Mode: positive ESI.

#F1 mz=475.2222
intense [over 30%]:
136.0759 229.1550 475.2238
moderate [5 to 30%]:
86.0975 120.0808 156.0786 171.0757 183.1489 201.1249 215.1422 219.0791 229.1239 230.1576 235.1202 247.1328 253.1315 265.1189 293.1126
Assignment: Ion C20H35N4O7S+, likely [M+H]+ of C20H34N4O7S; structure open. A better scan would help confirm this. Estimated probability 0.93. Eluted at 167 s.
Peak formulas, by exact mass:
86.0975: C5H12N+
120.0808: C8H10N+
136.0759: C8H10NO+
171.0757: C7H11N2O3+
183.1489: C10H19N2O+
229.1550: C11H21N2O3+
247.1328: C15H19O3+
253.1315: C13H19NO4+•
265.1189: C13H17N2O4+
293.1126: C14H17N2O5+
475.2238: C20H35N4O7S+ (precursor)
Ranked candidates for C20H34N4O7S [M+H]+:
CCC(C)C(NC(=O)C1CCCN1C(=O)C(CCSC)NC(=O)C(N)CC(=O)O)C(=O)O (in silico) (8%)
CSCCC(NC(=O)C(N)CC(=O)O)C(=O)N1CCCC1C(=O)NC(CC(C)C)C(=O)O (in silico) (3%)
not listed (89%)

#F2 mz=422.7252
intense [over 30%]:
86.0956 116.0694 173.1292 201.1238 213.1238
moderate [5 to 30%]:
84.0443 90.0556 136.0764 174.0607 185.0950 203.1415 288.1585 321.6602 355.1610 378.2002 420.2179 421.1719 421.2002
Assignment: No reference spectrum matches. No formula scored well. By mass alone: 136.0764 C8H10NO+, 90.0556 C3H8NO2+, 84.0443 C4H6NO+. Eluted at 167 s.

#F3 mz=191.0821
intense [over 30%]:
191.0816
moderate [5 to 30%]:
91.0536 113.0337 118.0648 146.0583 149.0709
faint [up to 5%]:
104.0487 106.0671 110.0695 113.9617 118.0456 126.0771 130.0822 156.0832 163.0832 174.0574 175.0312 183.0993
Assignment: Tentative composition C10H11N2O2+. A better scan would help confirm this. Eluted at 172 s.

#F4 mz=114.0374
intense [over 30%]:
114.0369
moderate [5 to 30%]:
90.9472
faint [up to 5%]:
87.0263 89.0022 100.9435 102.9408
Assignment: Tentative composition C5H8NS+. Eluted at 174 s.

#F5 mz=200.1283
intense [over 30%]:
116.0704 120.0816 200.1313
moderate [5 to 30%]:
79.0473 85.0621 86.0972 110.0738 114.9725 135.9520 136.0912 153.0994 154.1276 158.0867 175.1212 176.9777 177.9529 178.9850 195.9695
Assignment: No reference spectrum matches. Candidate ion formulas, none certain: C10H18NO3+ (31% of fragment height). By mass alone: 116.0704 C5H10NO2+, 86.0972 C5H12N+. Eluted at 174 s.

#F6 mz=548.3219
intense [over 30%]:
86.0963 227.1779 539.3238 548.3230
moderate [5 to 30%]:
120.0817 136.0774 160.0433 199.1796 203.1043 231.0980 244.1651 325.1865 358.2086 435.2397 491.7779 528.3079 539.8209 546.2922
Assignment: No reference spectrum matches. No formula scored well. By mass alone: 86.0963 C5H12N+. Eluted at 177 s.

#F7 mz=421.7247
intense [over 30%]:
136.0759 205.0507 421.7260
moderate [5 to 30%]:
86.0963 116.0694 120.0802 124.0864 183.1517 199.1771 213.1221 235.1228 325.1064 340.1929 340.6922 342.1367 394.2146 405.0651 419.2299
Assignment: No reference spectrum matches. No formula scored well. By mass alone: 136.0759 C8H10NO+, 124.0864 C6H10N3+, 120.0802 C8H10N+, 86.0963 C5H12N+. Eluted at 178 s.

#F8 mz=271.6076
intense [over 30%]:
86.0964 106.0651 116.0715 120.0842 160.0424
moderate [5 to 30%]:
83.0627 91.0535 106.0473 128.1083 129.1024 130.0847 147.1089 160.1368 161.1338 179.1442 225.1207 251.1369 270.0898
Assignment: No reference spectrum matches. No formula scored well. Eluted at 181 s.

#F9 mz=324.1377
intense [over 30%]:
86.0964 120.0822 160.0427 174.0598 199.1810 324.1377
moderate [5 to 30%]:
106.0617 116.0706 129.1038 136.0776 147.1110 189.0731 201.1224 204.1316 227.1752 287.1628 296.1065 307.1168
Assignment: Tentative composition C15H22N3O3S+. May be an in-source fragment. Eluted at 181 s.

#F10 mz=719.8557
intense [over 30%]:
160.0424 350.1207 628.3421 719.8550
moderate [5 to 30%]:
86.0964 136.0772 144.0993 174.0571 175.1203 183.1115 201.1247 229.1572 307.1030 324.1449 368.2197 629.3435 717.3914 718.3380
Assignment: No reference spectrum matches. No formula scored well. By mass alone: 86.0964 C5H12N+. Eluted at 182 s.

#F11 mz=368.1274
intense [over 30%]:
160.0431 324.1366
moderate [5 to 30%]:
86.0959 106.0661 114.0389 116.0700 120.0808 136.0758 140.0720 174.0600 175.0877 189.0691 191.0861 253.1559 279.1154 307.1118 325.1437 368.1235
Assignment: Ion C16H22N3O5S+, likely [M+H]+ of C16H21N3O5S; structure open. Estimated probability 0.75. Eluted at 182 s.
Peak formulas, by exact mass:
86.0959: C5H12N+
106.0661: C7H8N+
116.0700: C5H10NO2+
120.0808: C8H10N+
136.0758: C8H10NO+
160.0431: C6H10NO2S+
175.0877: C10H11N2O+
191.0861: C15H11+
253.1559: C13H21N2O3+
279.1154: C14H19N2O2S+
307.1118: C15H19N2O3S+
324.1366: C15H22N3O3S+
368.1235: C16H22N3O5S+ (precursor)
Ranked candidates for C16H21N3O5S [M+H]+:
CC1(C)SC(C(NC(=O)C(N)c2ccccc2)C(=O)O)NC1C(=O)O (23%)
not listed (77%)

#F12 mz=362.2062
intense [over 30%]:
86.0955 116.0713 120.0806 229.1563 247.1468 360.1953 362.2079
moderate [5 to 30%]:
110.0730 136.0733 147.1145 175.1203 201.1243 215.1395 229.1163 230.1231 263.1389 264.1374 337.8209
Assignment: Tentative composition C19H28N3O4+. A better scan would help confirm this. Eluted at 184 s.

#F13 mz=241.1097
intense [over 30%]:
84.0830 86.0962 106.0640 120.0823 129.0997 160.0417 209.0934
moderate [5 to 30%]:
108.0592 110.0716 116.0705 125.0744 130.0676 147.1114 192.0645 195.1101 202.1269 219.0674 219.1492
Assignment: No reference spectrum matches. No formula scored well. By mass alone: 86.0962 C5H12N+. Eluted at 184 s.

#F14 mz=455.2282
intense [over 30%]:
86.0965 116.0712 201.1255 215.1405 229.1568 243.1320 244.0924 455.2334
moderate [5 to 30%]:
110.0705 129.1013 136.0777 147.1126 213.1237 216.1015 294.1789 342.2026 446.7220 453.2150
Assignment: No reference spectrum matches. No formula scored well. By mass alone: 147.1126 C6H15N2O2+, 116.0712 C5H10NO2+, 86.0965 C5H12N+. Eluted at 186 s.

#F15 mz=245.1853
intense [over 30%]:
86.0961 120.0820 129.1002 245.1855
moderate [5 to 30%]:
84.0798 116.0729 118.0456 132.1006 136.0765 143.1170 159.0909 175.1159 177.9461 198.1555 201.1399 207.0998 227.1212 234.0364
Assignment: Ion C12H25N2O3+, likely [M+H]+ of C12H24N2O3; structure open. Eluted at 188 s.

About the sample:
Sample origin: Mus musculus
Acquired on: maXis
Preparation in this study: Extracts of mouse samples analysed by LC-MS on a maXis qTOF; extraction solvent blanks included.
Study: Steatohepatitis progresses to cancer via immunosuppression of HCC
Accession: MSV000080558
